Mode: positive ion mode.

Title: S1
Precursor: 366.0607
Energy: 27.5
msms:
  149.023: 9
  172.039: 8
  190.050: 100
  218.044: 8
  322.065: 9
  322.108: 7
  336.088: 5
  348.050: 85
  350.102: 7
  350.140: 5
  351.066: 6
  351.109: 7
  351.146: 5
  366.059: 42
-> Tentative composition C19H12NO7+.

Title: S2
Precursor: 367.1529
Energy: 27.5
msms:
  81.071: 5  # C6H9+
  84.045: 67  # C4H6NO+
  86.061: 4  # C4H8NO+
  87.045: 9  # C4H7O2+
  88.040: 37  # C3H6NO2+
  98.061: 10  # C5H8NO+
  120.996: 8  # C3H5O3S+
  130.050: 100  # C5H8NO3+
  138.022: 7  # C3H8NO3S+
  154.050: 10  # C7H8NO3+
  194.081: 18  # C10H12NO3+
  200.055: 5  # C8H10NO5+
  217.082: 67  # C8H13N2O5+
  238.111: 12  # C9H20NO4S+
  331.114: 4
  349.123: 22
-> Tentative composition C14H27N2O7S+. Likely class: Carboxylic acids and derivatives.

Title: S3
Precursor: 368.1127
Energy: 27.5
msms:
  294.075: 2  # C17H12NO4+
  307.085: 1
  308.092: 11  # C18H14NO4+
  310.105: 2
  321.097: 1
  322.108: 2  # C19H16NO4+
  324.088: 1  # C18H14NO5+
  324.123: 11  # C19H18NO4+
  336.088: 1  # C19H14NO5+
  336.123: 2
  338.102: 5  # C19H16NO5+
  352.118: 14
  353.088: 1
  353.126: 10
  368.112: 100  # C20H18NO6+ precursor
-> Ion C20H18NO6+, likely [M+H]+ of C20H17NO6; structure open.

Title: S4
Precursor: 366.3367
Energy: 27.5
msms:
  55.055: 10  # C4H7+
  57.071: 4  # C4H9+
  67.055: 31  # C5H7+
  69.071: 21  # C5H9+
  79.055: 4  # C6H7+
  81.071: 45  # C6H9+
  83.086: 10  # C6H11+
  93.070: 6  # C7H9+
  95.086: 34  # C7H11+
  97.102: 5  # C7H13+
  99.045: 2  # C5H7O2+
  107.086: 5  # C8H11+
  109.102: 13  # C8H13+
  121.102: 4  # C9H13+
  123.117: 4  # C9H15+
  307.263: 39  # C20H35O2+
  366.337: 100  # C23H44NO2+ precursor
-> A weak lead: FA 18:2 ester of choline, C23H44NO2, [M]+.

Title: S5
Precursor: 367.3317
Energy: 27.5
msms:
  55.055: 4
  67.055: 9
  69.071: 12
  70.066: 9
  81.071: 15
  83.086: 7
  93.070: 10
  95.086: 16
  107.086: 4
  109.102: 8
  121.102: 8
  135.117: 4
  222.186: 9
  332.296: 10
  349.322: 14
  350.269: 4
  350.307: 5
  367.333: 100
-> Neutral losses: H2O to 349.322, H2O + NH3 to 332.296. Small ions: 135.117 C10H15+, 121.102 C9H13+, 109.102 C8H13+, 107.086 C8H11+, 95.086 C7H11+, 93.070 C7H9+.

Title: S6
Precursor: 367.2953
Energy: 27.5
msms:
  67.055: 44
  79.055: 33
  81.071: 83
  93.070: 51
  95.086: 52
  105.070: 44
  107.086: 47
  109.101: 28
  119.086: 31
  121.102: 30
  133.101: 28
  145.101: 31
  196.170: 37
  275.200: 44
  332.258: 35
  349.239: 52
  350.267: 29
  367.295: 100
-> Neutral losses: H2O + NH3 to 332.258. Small ions: 145.101 C11H13+, 133.101 C10H13+, 121.102 C9H13+, 119.086 C9H11+, 109.101 C8H13+, 107.086 C8H11+, 105.070 C8H9+, 95.086 C7H11+, 93.070 C7H9+, 81.071 C6H9+, 79.055 C6H7+.

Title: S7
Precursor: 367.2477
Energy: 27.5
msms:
  55.055: 19  # C4H7+
  67.055: 34  # C5H7+
  79.055: 49  # C6H7+
  81.071: 29  # C6H9+
  91.055: 23  # C7H7+
  93.070: 48  # C7H9+
  105.070: 33  # C8H9+
  107.050: 14  # C7H7O+
  107.086: 42  # C8H11+
  109.102: 17  # C8H13+
  119.086: 30  # C9H11+
  121.101: 29  # C9H13+
  131.086: 17  # C10H11+
  133.101: 25  # C10H13+
  147.117: 16  # C11H15+
  149.096: 18  # C10H13O+
  275.200: 78  # C18H27O2+
  349.237: 100  # C21H33O4+
-> A weak lead: MG 18:4;O, C21H34O5, [M+H]+.

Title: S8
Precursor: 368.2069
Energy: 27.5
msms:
  70.066: 9  # C4H8N+
  81.071: 11  # C6H9+
  85.029: 14  # C4H5O2+
  105.019: 8  # C3H5O4+
  127.039: 12  # C6H7O3+
  137.060: 8  # C8H9O2+
  147.044: 15  # C9H7O2+
  149.060: 30  # C9H9O2+
  153.127: 25  # C10H17O+
  161.060: 17  # C10H9O2+
  163.076: 9  # C10H11O2+
  164.071: 16  # C9H10NO2+
  173.059: 11  # C11H9O2+
  175.039: 14  # C10H7O3+
  175.075: 15  # C11H11O2+
  207.065: 13  # C11H11O4+
  241.123: 14  # C16H17O2+
  368.207: 100  # C19H30NO6+ precursor
-> Tentative composition C19H30NO6+.

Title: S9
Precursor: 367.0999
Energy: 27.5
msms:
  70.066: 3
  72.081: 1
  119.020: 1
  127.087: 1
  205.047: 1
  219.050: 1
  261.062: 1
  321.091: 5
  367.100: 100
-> Neutral losses: C6H10O5 to 205.047. Small ions: 127.087 C6H11N2O+, 72.081 C4H10N+, 70.066 C4H8N+.

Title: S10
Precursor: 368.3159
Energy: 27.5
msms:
  67.055: 8  # C5H7+
  69.071: 4  # C5H9+
  70.066: 15  # C4H8N+
  81.071: 7  # C6H9+
  88.076: 57  # C4H10NO+
  93.070: 5  # C7H9+
  95.086: 7  # C7H11+
  106.087: 100  # C4H12NO2+
  350.303: 8
  368.316: 46  # C22H42NO3+ precursor
-> A weak lead: FA 18:2 amide of diethanolamine, C22H41NO3, [M+H]+.

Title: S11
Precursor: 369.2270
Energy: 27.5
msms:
  67.055: 11  # C5H7+
  81.071: 13  # C6H9+
  95.086: 7  # C7H11+
  111.045: 15  # C6H7O2+
  137.060: 100  # C8H9O2+
  145.029: 7  # C9H5O2+
  177.018: 54  # C9H5O4+
  177.054: 15  # C10H9O3+
  178.021: 49
  277.180: 44  # C17H25O3+
  277.216: 8  # C18H29O2+
  295.191: 7  # C17H27O4+
  338.103: 7
  339.106: 83
  351.217: 27  # C20H31O5+
  351.254: 9
  354.129: 47
  369.222: 10
-> Ion C20H33O6+, likely [M+H]+ of C20H32O6; structure open.

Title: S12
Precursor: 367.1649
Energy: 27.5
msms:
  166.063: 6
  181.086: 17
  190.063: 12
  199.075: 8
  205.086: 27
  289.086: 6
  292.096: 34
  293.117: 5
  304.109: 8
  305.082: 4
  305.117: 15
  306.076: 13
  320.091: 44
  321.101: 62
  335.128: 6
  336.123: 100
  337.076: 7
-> Neutral losses: CH5N to 336.123. Tentative formulas, best first: C21H23N2O4+, score 0.77. If right, neutral C21H22N2O4, [M+H]+. If C21H23N2O4+: assigned ions: 336.123 C20H18NO4+, 305.117 C20H17O3+, 293.117 C19H17O3+, 292.096 C18H14NO3+, 289.086 C19H13O3+, 205.086 C12H13O3+, 199.075 C13H11O2+, 181.086 C10H13O3+.

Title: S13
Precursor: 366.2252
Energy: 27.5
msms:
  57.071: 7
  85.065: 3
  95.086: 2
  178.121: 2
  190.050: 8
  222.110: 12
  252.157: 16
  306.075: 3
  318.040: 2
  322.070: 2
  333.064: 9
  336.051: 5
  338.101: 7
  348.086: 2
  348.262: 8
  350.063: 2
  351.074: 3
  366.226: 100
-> Small ions: 85.065 C5H9O+.

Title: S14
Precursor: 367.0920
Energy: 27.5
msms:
  55.055: 1  # C4H7+
  69.071: 1  # C5H9+
  79.055: 1  # C6H7+
  81.070: 2  # C6H9+
  91.054: 1  # C7H7+
  93.070: 2  # C7H9+
  95.086: 2  # C7H11+
  107.086: 2  # C8H11+
  109.065: 1  # C7H9O+
  119.086: 1  # C9H11+
  121.101: 1  # C9H13+
  131.086: 1  # C10H11+
  133.101: 1  # C10H13+
  275.201: 3
  295.071: 7  # C13H17ClNaO4+
  349.237: 2
  352.074: 1
  367.092: 100  # C16H21ClNaO6+ precursor
-> Tentative composition C16H21ClNaO6+.

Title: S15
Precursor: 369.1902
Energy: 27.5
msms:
  85.029: 7  # C4H5O2+
  97.065: 5  # C6H9O+
  119.049: 5  # C8H7O+
  137.060: 5  # C8H9O2+
  147.044: 7  # C9H7O2+
  175.039: 17  # C10H7O3+
  207.065: 21  # C11H11O4+
  207.138: 100  # C13H19O2+
  337.107: 8
  351.107: 5
  369.191: 14  # C19H29O7+ precursor
-> Tentative composition C19H29O7+.

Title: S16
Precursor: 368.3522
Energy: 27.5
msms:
  55.055: 10  # C4H7+
  67.055: 6  # C5H7+
  69.071: 20  # C5H9+
  81.071: 9  # C6H9+
  83.086: 15  # C6H11+
  95.086: 7  # C7H11+
  97.102: 7  # C7H13+
  109.102: 4  # C8H13+
  309.279: 100  # C20H37O2+
  368.352: 98  # C23H46NO2+ precursor
-> A weak lead: FA 18:1 ester of choline, C23H46NO2, [M]+.

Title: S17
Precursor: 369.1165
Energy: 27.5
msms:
  117.034: 7  # C8H5O+
  145.028: 51  # C9H5O2+
  177.055: 100  # C10H9O3+
-> Likely 4-Feruloylquinic acid, COc1cc(C=CC(=O)OC2C(O)CC(O)(C(=O)O)CC2O)ccc1O or a close isomer (C17H20O9, [M+H]+).
Candidates for C17H20O9 [M+H]+, with the chance of each: 4-Feruloylquinic acid, COc1cc(C=CC(=O)OC2C(O)CC(O)(C(=O)O)CC2O)ccc1O: 0.17 | 3-O-Feruloylquinic acid, COc1cc(C=CC(=O)OC2CC(O)(C(=O)O)CC(O)C2O)ccc1O: 0.13 | Methyl chlorogenate, COC(=O)C1(O)CC(O)C(O)C(OC(=O)C=Cc2ccc(O)c(O)c2)C1: 0.09 | COc1cc(C=CC(=O)OC2CC(O)(OC=O)CC(O)C2O)ccc1O: 0.04 | other: 0.57

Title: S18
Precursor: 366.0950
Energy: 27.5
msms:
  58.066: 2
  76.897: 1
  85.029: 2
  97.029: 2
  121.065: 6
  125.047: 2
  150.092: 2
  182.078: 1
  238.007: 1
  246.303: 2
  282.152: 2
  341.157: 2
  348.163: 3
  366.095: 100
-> Small ions: 150.092 C9H12NO+, 121.065 C8H9O+, 97.029 C5H5O2+, 85.029 C4H5O2+.

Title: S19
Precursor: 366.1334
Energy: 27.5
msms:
  60.045: 8  # C2H6NO+
  336.087: 30  # C19H14NO5+
  348.087: 8
  351.110: 100  # C20H17NO5+•
  366.133: 78  # C21H20NO5+ precursor
-> Ion C21H20NO5+, likely [M+H]+ of C21H19NO5; structure open.
Candidates for C21H19NO5 [M+H]+, with the chance of each: COc1ccc2c3c(n(C)c(=O)c2c1OC)-c1cc2c(cc1CC3)OCO2: 0.13 | COc1ccc2c(C)c3n(c(=O)c2c1OC)CCc1cc2c(cc1-3)OCO2: 0.06 | C=Cc1cc2c(cc1-c1cc3ccc(OC)c(OC)c3c(=O)n1C)OCO2: 0.04 | COc1ccc2cc3n(c(=O)c2c1OC)CCc1cc2c(cc1-3)OCCO2: 0.04 | other: 0.73

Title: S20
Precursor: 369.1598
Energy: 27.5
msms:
  181.086: 5
  182.089: 3
  190.063: 7
  191.066: 6
  192.068: 9  # C13H8N2+•
  205.086: 15
  206.089: 20
  207.091: 17  # C14H11N2+
  291.093: 8  # C21H11N2+
  306.117: 10
  307.088: 5  # C21H11N2O+
  307.123: 27  # C22H15N2+
  322.114: 12
  323.118: 44  # C22H15N2O+
  337.136: 13
  338.142: 56  # C23H18N2O+•
  339.115: 6
  369.161: 100  # C24H21N2O2+ precursor
-> Ion C24H21N2O2+, likely [M+H]+ of C24H20N2O2; structure open.
Candidates for C24H20N2O2 [M+H]+, with the chance of each: 5-(3,4-dimethoxyphenyl)-3-(1H-indol-5-yl)-1H-indole, COc1ccc(-c2ccc3[nH]cc(-c4ccc5[nH]ccc5c4)c3c2)cc1OC: 0.12 | COc1ccccc1-c1cccnc1-c1ncccc1-c1ccccc1OC: 0.08 | COc1ccccc1-c1ccncc1-c1cnccc1-c1ccccc1OC: 0.04 | COc1cccc(-c2ccccn2)c1-c1c(OC)cccc1-c1ccccn1: 0.04 | other: 0.72

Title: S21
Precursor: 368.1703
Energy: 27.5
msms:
  69.034: 4  # C4H5O+
  85.029: 15  # C4H5O2+
  97.029: 6  # C5H5O2+
  99.045: 5  # C5H7O2+
  105.019: 5  # C3H5O4+
  121.065: 50  # C8H9O+
  127.039: 7  # C6H7O3+
  178.050: 33  # C9H8NO3+
  206.045: 100  # C10H8NO4+
  368.171: 29  # C18H26NO7+ precursor
-> Tentative composition C18H26NO7+.

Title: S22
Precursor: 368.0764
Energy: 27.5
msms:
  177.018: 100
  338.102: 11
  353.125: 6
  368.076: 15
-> Tentative formulas, best first: C19H14NO7+, score 0.64.

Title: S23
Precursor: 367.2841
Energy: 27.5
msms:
  67.055: 16  # C5H7+
  69.071: 18  # C5H9+
  71.086: 24  # C5H11+
  81.071: 23  # C6H9+
  93.070: 15  # C7H9+
  95.086: 26  # C7H11+
  99.081: 20  # C6H11O+
  109.066: 21  # C7H9O+
  119.086: 15  # C9H11+
  165.128: 54  # C11H17O+
  194.126: 16
  205.086: 17
  289.252: 17  # C20H33O+
  317.248: 76  # C21H33O2+
  321.112: 20
  335.258: 17  # C21H35O3+
  336.134: 19
  349.272: 100
-> Ion C22H39O4+, likely [M+H]+ of C22H38O4; structure open.

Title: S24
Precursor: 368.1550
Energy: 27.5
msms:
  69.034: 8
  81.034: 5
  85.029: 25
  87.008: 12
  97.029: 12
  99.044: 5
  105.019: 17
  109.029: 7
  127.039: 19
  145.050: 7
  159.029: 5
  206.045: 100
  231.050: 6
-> Ion C14H26NO10+, likely [M+NH4]+ of C14H22O10; structure open. Much of the strong signal is not assigned to this ion.

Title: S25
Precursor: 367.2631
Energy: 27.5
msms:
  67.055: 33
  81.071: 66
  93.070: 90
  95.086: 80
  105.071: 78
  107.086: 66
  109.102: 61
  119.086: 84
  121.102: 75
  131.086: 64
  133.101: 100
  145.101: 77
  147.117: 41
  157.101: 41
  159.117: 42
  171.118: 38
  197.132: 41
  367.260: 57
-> Tentative formulas, best first: C25H35O2+, score 0.88. If C25H35O2+: peaks explained: 197.132 C15H17+, 171.118 C13H15+, 159.117 C12H15+, 157.101 C12H13+, 147.117 C11H15+, 145.101 C11H13+, 133.101 C10H13+, 131.086 C10H11+, 121.102 C9H13+, 119.086 C9H11+, 109.102 C8H13+, 107.086 C8H11+, 105.071 C8H9+, 95.086 C7H11+, 93.070 C7H9+, 81.071 C6H9+, 67.055 C5H7+.

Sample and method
Organism listed for the study: Coptis chinensis
Instrument: Q Exactive
Data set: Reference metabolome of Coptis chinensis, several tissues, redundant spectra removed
